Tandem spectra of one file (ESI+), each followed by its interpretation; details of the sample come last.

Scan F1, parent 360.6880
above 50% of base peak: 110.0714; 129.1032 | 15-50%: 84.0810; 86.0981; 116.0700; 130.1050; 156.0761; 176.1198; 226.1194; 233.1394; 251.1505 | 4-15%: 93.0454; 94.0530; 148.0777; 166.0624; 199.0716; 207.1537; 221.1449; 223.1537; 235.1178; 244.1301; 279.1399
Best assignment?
Small ions: 116.0700 C5H10NO2+, 86.0981 C5H12N+, 84.0810 C5H10N+. Formula: undetermined. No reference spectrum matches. Retention 2.7 min.

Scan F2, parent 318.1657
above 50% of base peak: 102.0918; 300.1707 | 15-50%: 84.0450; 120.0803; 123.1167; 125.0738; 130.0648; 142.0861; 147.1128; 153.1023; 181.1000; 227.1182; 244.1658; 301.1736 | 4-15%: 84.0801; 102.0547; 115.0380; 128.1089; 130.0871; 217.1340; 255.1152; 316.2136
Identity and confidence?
Mass differences fit C2H2O3 to 244.1658. Small ions: 128.1089 C7H14NO+, 102.0547 C4H8NO2+, 84.0801 C5H10N+, 84.0450 C4H6NO+. Formula: undetermined. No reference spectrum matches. Retention 2.8 min.

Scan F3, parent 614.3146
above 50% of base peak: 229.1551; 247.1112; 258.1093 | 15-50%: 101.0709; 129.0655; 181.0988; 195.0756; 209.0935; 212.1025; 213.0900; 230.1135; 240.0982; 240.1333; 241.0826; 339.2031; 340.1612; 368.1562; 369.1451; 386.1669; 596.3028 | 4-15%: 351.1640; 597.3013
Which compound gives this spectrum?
C26H44N7O10+; most likely C26H43N7O10 as [M+H]+. No structure assigned. Class: Polypeptides. Retention 2.7 min.
Assigned peaks: 596.3028: C26H42N7O9+ (H2O lost); 369.1451: C15H21N4O7+; 247.1112: C18H15O+; 229.1551: C11H21N2O3+; 212.1025: C9H14N3O3+; 209.0935: C10H13N2O3+; 195.0756: C9H11N2O3+; 181.0988: C9H13N2O2+; 129.0655: C5H9N2O2+; 101.0709: C4H9N2O+

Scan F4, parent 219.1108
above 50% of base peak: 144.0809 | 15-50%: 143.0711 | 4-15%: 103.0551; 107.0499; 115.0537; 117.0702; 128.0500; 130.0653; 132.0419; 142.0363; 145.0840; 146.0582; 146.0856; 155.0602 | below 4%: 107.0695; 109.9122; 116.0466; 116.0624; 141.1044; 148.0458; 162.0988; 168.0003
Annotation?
C12H15N2O2+; most likely C12H14N2O2 as [M+H]+. No structure assigned. Class: Indoles and derivatives. Retention 2.3 min.
Assigned peaks: 155.0602: C10H7N2+ (C2H8O2 lost); 144.0809: C10H10N+ (C2H5NO2 lost); 130.0653: C9H8N+ (C3H7NO2 lost); 128.0500: C9H6N+ (C3H9NO2 lost); 117.0702: C9H9+; 115.0537: C9H7+; 107.0499: C7H7O+; 103.0551: C8H7+
Candidates for C12H14N2O2 [M+H]+, with the chance of each: 0.15 COC(=O)NCCc1c[nH]c2ccccc12; 0.03 2-hydroxy-N-[2-(1H-indol-3-yl)ethyl]acetamide, O=C(CO)NCCc1c[nH]c2ccccc12 (in silico); 0.82 none of these

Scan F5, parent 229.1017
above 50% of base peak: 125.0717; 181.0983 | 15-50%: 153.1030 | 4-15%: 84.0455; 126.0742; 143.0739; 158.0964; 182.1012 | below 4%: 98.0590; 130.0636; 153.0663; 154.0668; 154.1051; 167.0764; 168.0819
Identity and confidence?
Tentatively cyclo(methionylpropyl), CSCCC1NC(=O)C2CCCN2C1=O or a related isomer (C10H16N2O2S, [M+H]+). Retention 2.7 min.
Assigned peaks: 181.0983: C9H13N2O2+ (CH4S lost); 153.1030: C8H13N2O+ (C2H4OS lost); 125.0717: C6H9N2O+; 84.0455: C4H6NO+
Candidates for C10H16N2O2S [M+H]+, with the chance of each: 0.56 cyclo(methionylpropyl), CSCCC1NC(=O)C2CCCN2C1=O; 0.44 none of these

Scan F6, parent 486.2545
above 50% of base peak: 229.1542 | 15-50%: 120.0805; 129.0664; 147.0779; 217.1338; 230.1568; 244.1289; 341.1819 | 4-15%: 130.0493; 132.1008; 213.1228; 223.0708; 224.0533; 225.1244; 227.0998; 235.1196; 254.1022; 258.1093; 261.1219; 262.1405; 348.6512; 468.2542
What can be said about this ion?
C21H36N5O8+; most likely C21H35N5O8 as [M+H]+. No structure assigned. This scan alone may not settle the call. Retention 1.9 min.
Assigned peaks: 341.1819: C15H25N4O5+; 262.1405: C10H20N3O5+; 258.1093: C10H16N3O5+; 244.1289: C10H18N3O4+; 229.1542: C11H21N2O3+; 227.0998: C5H15N4O6+; 225.1244: C11H17N2O3+; 223.0708: C10H11N2O4+; 217.1338: C13H17N2O+; 213.1228: C10H17N2O3+; 147.0779: C5H11N2O3+; 130.0493: C5H8NO3+; 129.0664: C5H9N2O2+; 120.0805: C8H10N+

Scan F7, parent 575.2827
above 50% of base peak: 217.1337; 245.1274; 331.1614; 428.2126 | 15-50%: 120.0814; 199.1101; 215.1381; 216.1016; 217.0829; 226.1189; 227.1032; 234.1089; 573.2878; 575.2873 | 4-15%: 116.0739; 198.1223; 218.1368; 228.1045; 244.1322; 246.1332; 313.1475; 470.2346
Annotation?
[M+H]+ of C27H38N6O8; probably NC(=O)CCC(NC(=O)C1CCCN1C(=O)C1CCCN1C(=O)C(N)Cc1ccccc1)C(=O)NC(CO)C(=O)O or a near isomer. Class: Polypeptides. Retention 2.7 min.
Assigned peaks: 575.2873: C27H39N6O8+ precursor; 470.2346: C24H32N5O5+; 234.1089: C8H16N3O5+; 226.1189: C10H16N3O3+; 217.1337: C13H17N2O+; 216.1016: C13H14NO2+; 215.1381: C10H19N2O3+; 120.0814: C8H10N+
Candidates for C27H38N6O8 [M+H]+, with the chance of each: 0.72 NC(=O)CCC(NC(=O)C1CCCN1C(=O)C1CCCN1C(=O)C(N)Cc1ccccc1)C(=O)NC(CO)C(=O)O; 0.28 none of these

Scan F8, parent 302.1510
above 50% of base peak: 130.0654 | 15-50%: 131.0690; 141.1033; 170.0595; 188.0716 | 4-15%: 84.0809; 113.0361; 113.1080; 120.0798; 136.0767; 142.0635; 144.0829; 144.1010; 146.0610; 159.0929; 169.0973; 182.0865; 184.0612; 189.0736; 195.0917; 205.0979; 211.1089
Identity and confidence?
Tentative composition C16H20N3O3+. This scan alone may not settle the call. Retention 2.9 min.
Assigned peaks: 211.1089: C10H15N2O3+ (C6H5N lost); 205.0979: C11H13N2O2+ (C5H7NO lost); 195.0917: C13H11N2+; 188.0716: C11H10NO2+; 170.0595: C11H8NO+; 169.0973: C8H13N2O2+; 159.0929: C10H11N2+; 146.0610: C9H8NO+; 144.1010: C7H14NO2+; 142.0635: C10H8N+; 141.1033: C7H13N2O+; 136.0767: C8H10NO+; 130.0654: C9H8N+; 120.0798: C8H10N+; 113.1080: C6H13N2+; 113.0361: C4H5N2O2+; 84.0809: C5H10N+
Candidates for C16H19N3O3 [M+H]+, with the chance of each: 0.24 prolyltryptophan, O=C(O)C(Cc1c[nH]c2ccccc12)NC(=O)C1CCCN1; 0.76 none of these

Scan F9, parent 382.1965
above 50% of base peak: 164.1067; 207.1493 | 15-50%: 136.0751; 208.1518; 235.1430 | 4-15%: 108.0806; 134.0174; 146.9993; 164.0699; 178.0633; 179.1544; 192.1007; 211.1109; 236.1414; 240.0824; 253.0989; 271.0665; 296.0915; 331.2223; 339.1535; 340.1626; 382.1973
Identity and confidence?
Tentative composition C18H28N3O6+. Retention 2.0 min.
Assigned peaks: 382.1973: C18H28N3O6+ precursor; 339.1535: C16H23N2O6+ (C2H5N lost); 253.0989: C15H13N2O2+; 236.1414: C12H18N3O2+; 235.1430: C13H19N2O2+; 211.1109: C15H15O+; 207.1493: C12H19N2O+; 192.1007: C11H14NO2+; 179.1544: C11H19N2+; 164.1067: C10H14NO+; 164.0699: C9H10NO2+; 136.0751: C8H10NO+; 108.0806: C7H10N+

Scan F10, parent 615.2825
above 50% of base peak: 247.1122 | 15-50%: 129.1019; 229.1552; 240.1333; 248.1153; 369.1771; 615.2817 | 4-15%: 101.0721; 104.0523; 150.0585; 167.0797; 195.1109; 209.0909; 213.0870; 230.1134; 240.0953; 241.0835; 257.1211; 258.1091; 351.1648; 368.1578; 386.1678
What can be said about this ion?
C26H43N6O9S+; most likely C26H42N6O9S as [M+H]+. No structure assigned. Class: Polypeptides. This scan alone may not settle the call. Retention 2.6 min.
Assigned peaks: 615.2817: C26H43N6O9S+ precursor; 240.1333: C11H18N3O3+; 230.1134: C9H16N3O4+; 229.1552: C11H21N2O3+; 150.0585: C5H12NO2S+; 129.1019: C6H13N2O+; 104.0523: C4H10NS+; 101.0721: C4H9N2O+
Candidates for C26H42N6O9S [M+H]+, with the chance of each: 0.19 CSCCC(NC(=O)C1CCCN1C(=O)C(CCC(=O)O)NC(=O)C(CCCCN)NC(=O)C1CCC(=O)N1)C(=O)O (in silico); 0.81 none of these

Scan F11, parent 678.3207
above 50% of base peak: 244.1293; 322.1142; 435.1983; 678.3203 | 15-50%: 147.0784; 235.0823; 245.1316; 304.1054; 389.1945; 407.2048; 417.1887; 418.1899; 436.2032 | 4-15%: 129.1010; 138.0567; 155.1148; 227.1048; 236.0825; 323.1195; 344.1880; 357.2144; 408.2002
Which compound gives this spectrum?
Tentative composition C29H44N9O10+. Retention 2.7 min.
Assigned peaks: 678.3203: C29H44N9O10+ precursor; 138.0567: C7H8NO2+

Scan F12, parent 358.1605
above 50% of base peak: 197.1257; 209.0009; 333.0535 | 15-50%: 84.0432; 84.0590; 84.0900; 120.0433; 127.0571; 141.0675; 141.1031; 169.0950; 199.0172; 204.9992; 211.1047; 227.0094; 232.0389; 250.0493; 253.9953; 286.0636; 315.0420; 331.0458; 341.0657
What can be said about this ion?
The ion is C15H24N3O7+. This scan alone may not settle the call. Some main peaks are unassigned, so the spectrum may be mixed. Retention 2.5 min.

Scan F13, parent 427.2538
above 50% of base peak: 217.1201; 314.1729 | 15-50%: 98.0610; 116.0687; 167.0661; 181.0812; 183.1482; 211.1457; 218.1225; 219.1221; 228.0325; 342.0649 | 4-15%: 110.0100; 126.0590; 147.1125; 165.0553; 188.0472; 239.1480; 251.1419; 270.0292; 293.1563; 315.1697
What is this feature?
C20H35N4O6+; most likely C20H34N4O6 as [M+H]+. No structure assigned. This scan alone may not settle the call. Retention 2.4 min.
Assigned peaks: 211.1457: C11H19N2O2+; 183.1482: C10H19N2O+; 181.0812: C5H13N2O5+; 167.0661: C4H11N2O5+; 165.0553: C9H9O3+; 147.1125: C6H15N2O2+; 110.0100: CH4NO5+; 98.0610: C5H8NO+

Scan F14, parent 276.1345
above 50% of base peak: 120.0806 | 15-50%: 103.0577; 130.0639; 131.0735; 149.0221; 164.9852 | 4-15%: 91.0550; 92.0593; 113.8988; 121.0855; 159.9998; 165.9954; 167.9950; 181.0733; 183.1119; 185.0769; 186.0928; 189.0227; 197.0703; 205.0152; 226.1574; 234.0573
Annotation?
Tentatively Alanyl-tryptophan, CC(N)C(=O)NC(Cc1c[nH]c2ccccc12)C(=O)O or a related isomer (C14H17N3O3, [M+H]+). Class: Carboxylic acids and derivatives. This scan alone may not settle the call. Retention 2.5 min.
Assigned peaks: 197.0703: C12H9N2O+ (C2H9NO2 lost); 186.0928: C12H12NO+ (C2H6N2O2 lost); 183.1119: C9H15N2O2+ (C5H3NO lost); 130.0639: C9H8N+; 120.0806: C8H10N+; 91.0550: C7H7+
Candidates for C14H17N3O3 [M+H]+, with the chance of each: 0.62 Alanyl-tryptophan, CC(N)C(=O)NC(Cc1c[nH]c2ccccc12)C(=O)O; 0.38 none of these

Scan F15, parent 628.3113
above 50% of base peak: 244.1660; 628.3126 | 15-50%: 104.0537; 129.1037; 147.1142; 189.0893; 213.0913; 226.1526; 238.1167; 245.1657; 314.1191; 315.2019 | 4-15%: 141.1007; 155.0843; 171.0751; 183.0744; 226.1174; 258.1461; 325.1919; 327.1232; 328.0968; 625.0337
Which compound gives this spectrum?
C27H46N7O8S+; most likely C27H45N7O8S as [M+H]+. No structure assigned. Class: Polypeptides. This scan alone may not settle the call. Retention 2.6 min.
Assigned peaks: 628.3126: C27H46N7O8S+ precursor; 244.1660: C11H22N3O3+; 155.0843: C12H11+; 147.1142: C6H15N2O2+; 129.1037: C6H13N2O+; 104.0537: C4H10NS+
Candidates for C27H45N7O8S [M+H]+, with the chance of each: 0.16 CSCCC(NC(=O)C(C)NC(=O)C1CCC(=O)N1)C(=O)NC(C)C(=O)N1CCCC1C(=O)NC(CCCCN)C(=O)O (in silico); 0.84 none of these

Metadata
Source given for the study: environmental samples
MS platform: maXis
Preparation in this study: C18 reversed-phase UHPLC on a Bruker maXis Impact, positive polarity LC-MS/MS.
Material: bacterial isolate
Setting: cave
Study: Cave Bacteria Metabolic Profiling
Tags: Cave Bacteria
